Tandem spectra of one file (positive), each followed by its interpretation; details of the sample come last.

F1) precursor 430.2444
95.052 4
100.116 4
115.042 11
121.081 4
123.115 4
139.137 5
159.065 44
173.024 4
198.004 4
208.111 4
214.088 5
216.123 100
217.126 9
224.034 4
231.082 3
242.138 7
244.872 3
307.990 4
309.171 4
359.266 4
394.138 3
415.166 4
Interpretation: Likely COC(=O)CCC(=O)OCCN1C(C)(C)CC(OC(=O)CCC(=O)OC)CC1(C)C (C21H35NO8, [M+H]+). Confidence 0.74. Elutes at 3.3 min.
Possible structures for C21H35NO8 [M+H]+ (probability): COC(=O)CCC(=O)OCCN1C(C)(C)CC(OC(=O)CCC(=O)OC)CC1(C)C 0.74; something else 0.26
Peaks: 242.138 C12H20NO4+; 216.123 C10H18NO4+; 198.004 C7H4NO6+; 159.065 C7H11O4+ (piece *CCOC(=O)CCC(=O)OC)

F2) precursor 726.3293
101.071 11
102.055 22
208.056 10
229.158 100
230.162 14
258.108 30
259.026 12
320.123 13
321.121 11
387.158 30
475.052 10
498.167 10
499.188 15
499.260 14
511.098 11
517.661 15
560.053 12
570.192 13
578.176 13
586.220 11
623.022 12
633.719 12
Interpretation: By mass alone: 102.055 C4H8NO2+, 101.071 C4H9N2O+. No formula scored well. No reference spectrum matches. Elutes at 2.8 min.

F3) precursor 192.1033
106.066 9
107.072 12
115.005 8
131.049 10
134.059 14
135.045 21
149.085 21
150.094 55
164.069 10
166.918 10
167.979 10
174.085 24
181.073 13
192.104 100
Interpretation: Losses from the precursor: C2H2O to 150.094. By mass alone: 106.066 C7H8N+. No formula scored well. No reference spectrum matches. Elutes at 2.4 min.

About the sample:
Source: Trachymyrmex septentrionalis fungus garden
Mass spectrometer: maXis
Extract: DCM:MeOH 2:1
Material: fungus garden
Method: C18 UHPLC, maXis Q-TOF ESI
Data set: 20180213 NSF FGA metadata MassIVE
